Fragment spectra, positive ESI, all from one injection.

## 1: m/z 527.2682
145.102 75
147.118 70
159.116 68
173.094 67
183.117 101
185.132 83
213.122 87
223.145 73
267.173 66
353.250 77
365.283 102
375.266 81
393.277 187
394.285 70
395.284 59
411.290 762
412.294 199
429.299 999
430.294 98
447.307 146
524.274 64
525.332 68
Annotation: Tentative composition C27H43O8S+. This scan alone may not settle the call. Retention 5.4 min.

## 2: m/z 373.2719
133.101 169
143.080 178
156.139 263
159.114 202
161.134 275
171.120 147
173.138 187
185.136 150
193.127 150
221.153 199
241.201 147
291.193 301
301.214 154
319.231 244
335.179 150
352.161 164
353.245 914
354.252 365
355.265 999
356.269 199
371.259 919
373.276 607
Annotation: The ion is C24H37O3+. This scan alone may not settle the call. Retention 5.4 min.

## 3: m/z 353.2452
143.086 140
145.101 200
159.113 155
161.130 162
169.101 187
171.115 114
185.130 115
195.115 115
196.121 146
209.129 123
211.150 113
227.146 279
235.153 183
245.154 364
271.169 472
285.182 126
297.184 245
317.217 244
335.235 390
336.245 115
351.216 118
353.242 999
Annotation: Neutral losses: H2O to 335.235, C4H8 to 297.184, C5H8 to 285.182. Small ions: 169.101 C13H13+, 145.101 C11H13+, 143.086 C11H11+. Formula candidates: C19H33N2O4+ (score 0.20, explains 53%). Retention 5.2 min.

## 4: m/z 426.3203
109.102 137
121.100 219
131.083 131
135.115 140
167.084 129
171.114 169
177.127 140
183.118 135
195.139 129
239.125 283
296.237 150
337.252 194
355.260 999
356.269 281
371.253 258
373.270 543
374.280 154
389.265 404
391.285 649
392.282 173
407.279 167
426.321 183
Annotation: The ion is C24H44NO5+. Retention 5.3 min.

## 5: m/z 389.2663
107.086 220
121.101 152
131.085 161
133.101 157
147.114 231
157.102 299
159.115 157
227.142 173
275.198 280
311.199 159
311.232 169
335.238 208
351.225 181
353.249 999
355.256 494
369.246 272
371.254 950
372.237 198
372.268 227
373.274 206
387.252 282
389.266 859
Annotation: Small ions: 133.101 C10H13+, 131.085 C10H11+, 121.101 C9H13+, 107.086 C8H11+. Retention 5.5 min.

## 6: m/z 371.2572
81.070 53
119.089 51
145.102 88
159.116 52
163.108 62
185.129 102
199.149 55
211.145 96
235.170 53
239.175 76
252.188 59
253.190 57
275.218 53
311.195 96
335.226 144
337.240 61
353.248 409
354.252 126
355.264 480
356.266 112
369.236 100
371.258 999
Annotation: The ion is C24H35O3+. Retention 5.4 min.

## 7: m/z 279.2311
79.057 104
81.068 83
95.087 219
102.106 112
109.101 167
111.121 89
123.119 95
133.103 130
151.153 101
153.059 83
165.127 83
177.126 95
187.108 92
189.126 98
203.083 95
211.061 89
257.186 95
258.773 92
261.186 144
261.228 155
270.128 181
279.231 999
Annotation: Tentative composition C18H31O2+. Retention 5.4 min.

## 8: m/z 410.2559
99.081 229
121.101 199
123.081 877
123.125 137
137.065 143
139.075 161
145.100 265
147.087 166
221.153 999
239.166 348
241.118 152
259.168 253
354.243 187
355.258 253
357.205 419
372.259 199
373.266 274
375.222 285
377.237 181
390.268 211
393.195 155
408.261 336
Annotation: Small ions: 145.100 C11H13+, 123.081 C8H11O+, 121.101 C9H13+, 99.081 C6H11O+. Retention 5.4 min.

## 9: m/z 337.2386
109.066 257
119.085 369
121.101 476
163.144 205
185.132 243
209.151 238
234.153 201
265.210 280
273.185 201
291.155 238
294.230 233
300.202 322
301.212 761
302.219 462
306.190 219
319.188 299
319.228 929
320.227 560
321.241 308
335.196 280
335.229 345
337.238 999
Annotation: Tentative composition C20H33O4+. Retention 5.3 min.

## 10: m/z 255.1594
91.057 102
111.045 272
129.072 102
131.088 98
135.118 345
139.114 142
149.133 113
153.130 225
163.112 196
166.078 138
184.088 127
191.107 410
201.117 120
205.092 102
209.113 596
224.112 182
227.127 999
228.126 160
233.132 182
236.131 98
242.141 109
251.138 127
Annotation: Tentative composition C14H23O4+. Retention 5.3 min.

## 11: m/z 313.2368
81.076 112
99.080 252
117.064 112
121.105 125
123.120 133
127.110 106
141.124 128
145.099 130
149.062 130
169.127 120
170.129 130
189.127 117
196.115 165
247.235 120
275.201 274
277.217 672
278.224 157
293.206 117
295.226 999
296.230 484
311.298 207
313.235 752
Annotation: Neutral losses: H2O to 295.226, 2 H2O to 277.217. Retention 5.5 min.

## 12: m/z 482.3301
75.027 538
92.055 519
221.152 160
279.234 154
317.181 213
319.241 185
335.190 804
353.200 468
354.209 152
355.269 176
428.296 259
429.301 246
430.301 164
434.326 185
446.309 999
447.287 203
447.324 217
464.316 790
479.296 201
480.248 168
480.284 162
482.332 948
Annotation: The ion is C27H48NO4S+. This scan alone may not settle the call. Retention 5.3 min.

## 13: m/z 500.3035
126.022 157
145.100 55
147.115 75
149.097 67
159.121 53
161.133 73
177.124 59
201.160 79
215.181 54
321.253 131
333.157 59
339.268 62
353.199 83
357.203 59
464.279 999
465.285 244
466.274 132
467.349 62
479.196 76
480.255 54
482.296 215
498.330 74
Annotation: The ion is C26H46NO6S+. Retention 5.4 min.

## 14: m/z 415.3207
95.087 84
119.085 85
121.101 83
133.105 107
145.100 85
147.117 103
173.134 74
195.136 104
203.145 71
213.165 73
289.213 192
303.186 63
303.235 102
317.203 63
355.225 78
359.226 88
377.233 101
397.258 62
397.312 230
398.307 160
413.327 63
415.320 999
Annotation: The ion is C27H43O3+. Retention 5.4 min.

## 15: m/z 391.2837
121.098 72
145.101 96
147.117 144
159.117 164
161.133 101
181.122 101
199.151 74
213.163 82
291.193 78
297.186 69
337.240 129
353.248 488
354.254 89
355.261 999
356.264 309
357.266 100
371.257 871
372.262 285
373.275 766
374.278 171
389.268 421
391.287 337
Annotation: The ion is C24H39O4+. Retention 5.4 min.

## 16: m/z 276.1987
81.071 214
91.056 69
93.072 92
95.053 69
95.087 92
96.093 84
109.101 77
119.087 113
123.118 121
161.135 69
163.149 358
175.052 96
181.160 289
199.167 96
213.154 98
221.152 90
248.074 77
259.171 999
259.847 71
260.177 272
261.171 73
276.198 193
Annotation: Small ions: 163.149 C12H19+, 81.071 C6H9+. Retention 5.4 min.

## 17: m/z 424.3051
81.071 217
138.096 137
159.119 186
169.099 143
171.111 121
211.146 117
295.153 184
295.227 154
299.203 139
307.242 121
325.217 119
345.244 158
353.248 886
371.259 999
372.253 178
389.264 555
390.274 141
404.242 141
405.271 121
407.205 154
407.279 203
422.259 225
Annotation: Likely formula C24H38O5 ([M+NH4]+, ion C24H42NO5+). Retention 5.4 min.

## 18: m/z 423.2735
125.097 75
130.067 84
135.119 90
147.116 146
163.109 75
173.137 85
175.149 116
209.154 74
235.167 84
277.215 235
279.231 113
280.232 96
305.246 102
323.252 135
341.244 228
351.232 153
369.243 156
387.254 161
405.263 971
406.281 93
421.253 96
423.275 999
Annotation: Tentative composition C24H39O6+. Retention 5.5 min.
Peak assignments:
  423.275 = precursor
  405.263 = C24H37O5+ (loss of H2O)
  387.254 = C24H35O4+ (loss of 2 H2O)
  369.243 = C24H33O3+ (loss of 3 H2O)
  351.232 = C24H31O2+ (loss of H8O4)
  279.231 = C18H31O2+
  209.154 = C13H21O2+
  175.149 = C13H19+
  147.116 = C11H15+
Candidates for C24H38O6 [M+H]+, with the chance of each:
  COC(=O)CCC(=O)C1CCC2C3C(O)CC4CC(O)CCC4(C)C3CC(O)C12C, p=14%
  not listed, p=86%

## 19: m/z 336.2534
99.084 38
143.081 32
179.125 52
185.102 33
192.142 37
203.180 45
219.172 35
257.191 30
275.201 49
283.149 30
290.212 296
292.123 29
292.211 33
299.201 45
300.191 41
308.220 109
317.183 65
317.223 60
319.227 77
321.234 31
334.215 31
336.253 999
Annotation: Likely formula C20H33NO3 ([M+H]+, ion C20H34NO3+). Retention 5.4 min.

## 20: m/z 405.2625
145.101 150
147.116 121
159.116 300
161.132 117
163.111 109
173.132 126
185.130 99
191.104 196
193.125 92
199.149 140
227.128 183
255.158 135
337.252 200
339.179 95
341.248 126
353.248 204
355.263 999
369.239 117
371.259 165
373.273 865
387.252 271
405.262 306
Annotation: The ion is C24H37O5+. Retention 5.5 min.

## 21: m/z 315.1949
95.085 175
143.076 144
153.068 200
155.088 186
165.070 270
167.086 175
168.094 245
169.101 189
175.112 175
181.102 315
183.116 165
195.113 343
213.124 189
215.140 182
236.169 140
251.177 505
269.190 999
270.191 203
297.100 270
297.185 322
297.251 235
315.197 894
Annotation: The ion is C20H27O3+. Retention 5.2 min.

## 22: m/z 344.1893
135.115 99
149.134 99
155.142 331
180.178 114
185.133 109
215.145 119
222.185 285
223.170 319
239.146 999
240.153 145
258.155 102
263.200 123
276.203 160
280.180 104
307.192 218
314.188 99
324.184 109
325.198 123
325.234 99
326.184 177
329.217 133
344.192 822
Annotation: Neutral losses: HF to 324.184. Formula candidates: C17H30NO4S+ (score 0.27, explains 40%). Retention 5.5 min.

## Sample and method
Source: Mus musculus
Instrument: maXis
Preparation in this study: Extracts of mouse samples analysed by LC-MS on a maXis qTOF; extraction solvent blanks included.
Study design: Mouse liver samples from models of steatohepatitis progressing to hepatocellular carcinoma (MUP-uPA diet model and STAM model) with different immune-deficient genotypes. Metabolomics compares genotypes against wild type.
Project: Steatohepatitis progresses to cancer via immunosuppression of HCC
Keywords: HCC, NAFLD, NASH
MassIVE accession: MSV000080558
